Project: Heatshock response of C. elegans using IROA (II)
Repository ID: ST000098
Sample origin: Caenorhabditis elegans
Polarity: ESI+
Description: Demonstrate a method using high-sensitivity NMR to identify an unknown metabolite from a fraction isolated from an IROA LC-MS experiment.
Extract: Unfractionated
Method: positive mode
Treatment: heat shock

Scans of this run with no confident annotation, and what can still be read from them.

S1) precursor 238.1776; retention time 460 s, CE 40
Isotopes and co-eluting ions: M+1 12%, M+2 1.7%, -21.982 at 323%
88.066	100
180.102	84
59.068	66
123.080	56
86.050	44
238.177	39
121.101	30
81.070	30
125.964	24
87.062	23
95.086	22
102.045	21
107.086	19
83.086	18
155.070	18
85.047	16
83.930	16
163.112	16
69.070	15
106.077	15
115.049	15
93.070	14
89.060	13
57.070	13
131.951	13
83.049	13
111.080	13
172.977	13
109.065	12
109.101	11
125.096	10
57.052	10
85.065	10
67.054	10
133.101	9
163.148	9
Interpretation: The ion is C12H25NNaO2+. Another ion of the same compound would help confirm this. Much of the strong signal is not assigned to this ion.

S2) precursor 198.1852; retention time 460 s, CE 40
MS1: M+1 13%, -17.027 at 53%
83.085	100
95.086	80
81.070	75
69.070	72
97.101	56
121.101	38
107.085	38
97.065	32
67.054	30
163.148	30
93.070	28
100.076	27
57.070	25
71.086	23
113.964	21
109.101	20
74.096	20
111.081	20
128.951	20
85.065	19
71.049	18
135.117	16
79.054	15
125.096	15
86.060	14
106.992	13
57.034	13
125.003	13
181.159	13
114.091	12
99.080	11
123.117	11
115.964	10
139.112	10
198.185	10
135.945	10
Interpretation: Losses from the precursor: NH3 to 181.159, H2O + NH3 to 163.148, C3H9N to 139.112. Assigned ions: 121.101 C9H13+, 97.101 C7H13+, 95.086 C7H11+, 83.085 C6H11+, 81.070 C6H9+, 69.070 C5H9+. Tentatively the lipid FA 12:1 amide (C12H23NO, [M+H]+).

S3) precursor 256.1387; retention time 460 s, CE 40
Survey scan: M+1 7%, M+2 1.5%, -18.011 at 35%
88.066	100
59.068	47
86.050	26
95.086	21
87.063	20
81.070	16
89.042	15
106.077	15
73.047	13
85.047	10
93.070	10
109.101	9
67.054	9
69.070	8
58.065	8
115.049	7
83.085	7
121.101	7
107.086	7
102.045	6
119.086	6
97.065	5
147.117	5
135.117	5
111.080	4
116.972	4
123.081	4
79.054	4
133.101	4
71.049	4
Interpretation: Small ions: 69.070 C5H9+, 67.054 C5H7+.

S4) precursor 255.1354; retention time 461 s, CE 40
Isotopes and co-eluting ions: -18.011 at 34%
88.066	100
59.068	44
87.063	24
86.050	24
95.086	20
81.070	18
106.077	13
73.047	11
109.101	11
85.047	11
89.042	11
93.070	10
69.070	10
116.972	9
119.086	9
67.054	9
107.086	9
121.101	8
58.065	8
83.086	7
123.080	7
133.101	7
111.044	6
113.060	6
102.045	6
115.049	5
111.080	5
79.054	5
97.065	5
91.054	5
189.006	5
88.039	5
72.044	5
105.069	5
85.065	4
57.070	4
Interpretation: Small ions: 109.101 C8H13+, 95.086 C7H11+, 81.070 C6H9+.

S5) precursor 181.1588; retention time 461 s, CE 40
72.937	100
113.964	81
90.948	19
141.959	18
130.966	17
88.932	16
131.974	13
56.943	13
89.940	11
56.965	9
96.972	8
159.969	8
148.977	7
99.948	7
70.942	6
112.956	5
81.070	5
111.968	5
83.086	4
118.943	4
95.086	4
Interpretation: The ion is C12H21O+. Another ion of the same compound would help confirm this. Much of the strong signal is not assigned to this ion. The spectrum may be mixed.

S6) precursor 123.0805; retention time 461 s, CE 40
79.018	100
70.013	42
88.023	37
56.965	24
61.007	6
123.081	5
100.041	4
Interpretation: Likely formula C8H10O ([M+H]+, ion C8H11O+). Much of the strong signal is not assigned to this ion. The spectrum may be mixed.

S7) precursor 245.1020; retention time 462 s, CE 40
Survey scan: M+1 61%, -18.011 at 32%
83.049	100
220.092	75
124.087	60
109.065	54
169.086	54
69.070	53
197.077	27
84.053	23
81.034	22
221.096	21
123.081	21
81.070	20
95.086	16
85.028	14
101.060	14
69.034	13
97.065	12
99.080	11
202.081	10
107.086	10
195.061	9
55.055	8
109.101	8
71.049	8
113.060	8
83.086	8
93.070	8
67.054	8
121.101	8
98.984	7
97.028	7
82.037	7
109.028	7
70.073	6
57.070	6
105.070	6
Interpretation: Losses from the precursor: C6H10O5 to 83.049, C6H8O6 to 69.070. Small ions: 124.087 C6H10N3+, 109.065 C7H9O+, 83.049 C5H7O+.

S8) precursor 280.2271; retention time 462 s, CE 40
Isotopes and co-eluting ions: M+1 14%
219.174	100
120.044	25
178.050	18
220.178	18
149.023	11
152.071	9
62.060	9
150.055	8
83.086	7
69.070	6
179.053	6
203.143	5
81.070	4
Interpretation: Ion formula probably C17H30NO2+.
Possible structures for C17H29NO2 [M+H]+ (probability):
  0.14 2,6-ditert-butyl-4-[(2-hydroxyethylamino)methyl]phenol, CC(C)(C)c1cc(CNCCO)cc(C(C)(C)C)c1O
  0.86 something else

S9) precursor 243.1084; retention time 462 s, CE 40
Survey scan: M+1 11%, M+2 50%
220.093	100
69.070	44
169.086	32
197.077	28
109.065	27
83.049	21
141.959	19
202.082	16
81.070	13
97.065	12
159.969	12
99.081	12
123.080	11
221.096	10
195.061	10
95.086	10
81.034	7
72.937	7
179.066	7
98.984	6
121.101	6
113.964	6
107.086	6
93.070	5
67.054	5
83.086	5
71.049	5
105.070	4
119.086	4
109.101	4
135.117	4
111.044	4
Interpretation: Small ions: 169.086 C9H13O3+.

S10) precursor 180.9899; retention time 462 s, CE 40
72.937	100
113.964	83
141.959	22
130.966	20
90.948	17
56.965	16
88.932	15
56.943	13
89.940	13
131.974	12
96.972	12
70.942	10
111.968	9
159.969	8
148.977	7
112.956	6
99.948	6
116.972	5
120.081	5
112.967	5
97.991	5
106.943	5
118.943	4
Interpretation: Reads as inorganic or metal-containing ion. The spectrum may be mixed.

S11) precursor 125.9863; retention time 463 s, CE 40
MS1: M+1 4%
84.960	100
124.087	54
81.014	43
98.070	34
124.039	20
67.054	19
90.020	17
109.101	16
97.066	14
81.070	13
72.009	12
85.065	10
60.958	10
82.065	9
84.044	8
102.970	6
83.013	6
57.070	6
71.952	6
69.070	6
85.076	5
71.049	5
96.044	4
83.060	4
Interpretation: Unknown.

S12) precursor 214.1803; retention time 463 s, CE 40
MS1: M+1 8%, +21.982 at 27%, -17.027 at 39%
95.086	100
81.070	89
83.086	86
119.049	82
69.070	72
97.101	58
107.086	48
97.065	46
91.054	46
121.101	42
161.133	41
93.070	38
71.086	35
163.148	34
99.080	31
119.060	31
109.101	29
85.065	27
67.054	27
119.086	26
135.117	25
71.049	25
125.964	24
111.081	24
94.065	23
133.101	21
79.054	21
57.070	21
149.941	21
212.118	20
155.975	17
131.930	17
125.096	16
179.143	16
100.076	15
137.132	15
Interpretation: Losses from the precursor: H2O + NH3 to 179.143. Fragment formulas: 95.086 C7H11+, 83.086 C6H11+, 81.070 C6H9+. Ion formula probably C12H24NO2+.

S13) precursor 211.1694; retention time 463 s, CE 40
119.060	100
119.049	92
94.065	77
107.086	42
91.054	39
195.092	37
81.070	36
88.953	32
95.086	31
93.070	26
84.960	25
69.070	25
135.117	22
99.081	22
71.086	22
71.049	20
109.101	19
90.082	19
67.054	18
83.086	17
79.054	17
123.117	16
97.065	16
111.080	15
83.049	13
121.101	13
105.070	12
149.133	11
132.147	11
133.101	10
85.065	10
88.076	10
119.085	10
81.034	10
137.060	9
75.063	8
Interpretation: Peaks explained: 107.086 C8H11+, 91.054 C7H7+, 81.070 C6H9+. Likely formula C13H22O2 ([M+H]+, ion C13H23O2+). The spectrum may be mixed.

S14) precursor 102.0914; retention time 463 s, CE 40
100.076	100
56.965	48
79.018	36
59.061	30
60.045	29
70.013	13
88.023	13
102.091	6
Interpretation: The ion is C5H12NO+. The spectrum may be mixed.

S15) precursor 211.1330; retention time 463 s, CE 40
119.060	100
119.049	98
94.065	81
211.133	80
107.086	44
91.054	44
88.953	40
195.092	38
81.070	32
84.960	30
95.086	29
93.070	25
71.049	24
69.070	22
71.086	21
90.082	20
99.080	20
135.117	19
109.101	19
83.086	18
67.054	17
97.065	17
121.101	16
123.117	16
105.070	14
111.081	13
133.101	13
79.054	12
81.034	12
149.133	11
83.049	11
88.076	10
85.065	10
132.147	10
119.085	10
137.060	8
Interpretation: Fragments: 107.086 C8H11+, 91.054 C7H7+. Ion formula probably C12H19O3+. The spectrum may be mixed.

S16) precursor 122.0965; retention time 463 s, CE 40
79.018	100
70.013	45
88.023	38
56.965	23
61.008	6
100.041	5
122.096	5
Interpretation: Ion formula probably C8H12N+. This spectrum alone may not be enough to confirm it. Much of the strong signal is not assigned to this ion. The spectrum may be mixed.
